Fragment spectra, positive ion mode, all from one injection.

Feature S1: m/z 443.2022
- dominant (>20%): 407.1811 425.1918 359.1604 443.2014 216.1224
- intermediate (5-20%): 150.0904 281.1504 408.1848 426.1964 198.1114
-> Ion C20H31N2O9+, likely [M+H]+ of C20H30N2O9; structure open. (p = 0.78). Retention time: 119 s.
Ranked candidates for C20H30N2O9 [M+H]+: CC(C)C(NCC1(O)OCC(O)C(O)C1O)C(=O)NC(Cc1ccc(O)cc1)C(=O)O, p=0.17; CC(C)C(NCC(=O)C(O)C(O)C(O)CO)C(=O)NC(Cc1ccc(O)cc1)C(=O)O (in silico), p=0.08; not listed, p=0.75
Peak formulas, by exact mass: 443.2014 = C20H31N2O9+ precursor; 425.1918 = C20H29N2O8+ (loss of H2O); 407.1811 = C20H27N2O7+ (loss of 2 H2O); 359.1604 = C19H23N2O5+ (loss of CH8O4); 216.1224 = C10H18NO4+; 198.1114 = C10H16NO3+; 150.0904 = C9H12NO+

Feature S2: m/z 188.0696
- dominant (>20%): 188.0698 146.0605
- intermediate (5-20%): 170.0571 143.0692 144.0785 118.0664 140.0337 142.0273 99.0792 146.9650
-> Ion formula C11H10NO2+; adduct and structure open. Retention time: 120 s.

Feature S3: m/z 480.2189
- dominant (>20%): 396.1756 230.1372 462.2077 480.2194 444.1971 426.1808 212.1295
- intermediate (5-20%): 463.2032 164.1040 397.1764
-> Ion C19H34N3O11+, likely [M+H]+ of C19H33N3O11; structure open. (p = 0.77). Retention time: 123 s.
Ranked candidates for C19H33N3O11 [M+H]+: CC(C)CC(NCC(=O)C(O)C(O)C(O)CO)C(=O)NC(CC(=O)O)C(=O)NC(C)C(=O)O (in silico), p=0.12; not listed, p=0.88
Peak formulas, by exact mass: 480.2194 = C19H34N3O11+ precursor; 462.2077 = C19H32N3O10+ (loss of H2O); 444.1971 = C19H30N3O9+ (loss of 2 H2O); 396.1756 = C18H26N3O7+ (loss of CH8O4); 230.1372 = C11H20NO4+

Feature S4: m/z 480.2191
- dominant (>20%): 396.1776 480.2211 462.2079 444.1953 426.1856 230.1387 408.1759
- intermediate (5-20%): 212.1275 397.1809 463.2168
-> Precursor loses H2O to 462.2079, 2 H2O to 444.1953, 3 H2O to 426.1856. No confident formula. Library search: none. Retention time: 123 s.

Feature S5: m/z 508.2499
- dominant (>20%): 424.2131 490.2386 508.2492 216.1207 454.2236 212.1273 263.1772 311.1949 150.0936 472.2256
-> Precursor loses H2O to 490.2386, 2 H2O to 472.2256. No confident formula. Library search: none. Retention time: 126 s.

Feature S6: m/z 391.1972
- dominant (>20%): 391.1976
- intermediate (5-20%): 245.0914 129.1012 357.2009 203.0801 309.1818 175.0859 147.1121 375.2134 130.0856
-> Ion C19H27N4O5+, likely [M+H]+ of C19H26N4O5; structure open. (p = 0.79). Retention time: 130 s.
Ranked candidates for C19H26N4O5 [M+H]+: NCCCCC(NC(=O)CC1NC(=O)C(Cc2ccccc2)NC1=O)C(=O)O (in silico), p=0.15; not listed, p=0.85
Peak formulas, by exact mass: 391.1976 = C19H27N4O5+ precursor; 245.0914 = C13H13N2O3+ (loss of C6H14N2O2); 203.0801 = C11H11N2O2+ (loss of C8H16N2O3); 175.0859 = C10H11N2O+; 147.1121 = C6H15N2O2+; 130.0856 = C6H12NO2+; 129.1012 = C6H13N2O+

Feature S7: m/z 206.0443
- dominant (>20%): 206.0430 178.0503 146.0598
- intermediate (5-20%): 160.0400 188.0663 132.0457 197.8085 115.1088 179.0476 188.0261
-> Ion C10H8NO4+, likely [M+H]+ of C10H7NO4; structure open. Retention time: 130 s.

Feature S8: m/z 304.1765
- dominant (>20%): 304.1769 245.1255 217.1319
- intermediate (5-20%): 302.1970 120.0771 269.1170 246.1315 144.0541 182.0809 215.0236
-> No confident formula. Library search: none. Retention time: 130 s.

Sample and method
Organism or sample type: Homo sapiens
Mass spectrometer: maXis
Study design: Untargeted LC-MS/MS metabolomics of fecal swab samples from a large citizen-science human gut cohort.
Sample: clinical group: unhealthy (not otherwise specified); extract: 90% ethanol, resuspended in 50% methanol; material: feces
Dataset: AmericanGut3K dataset
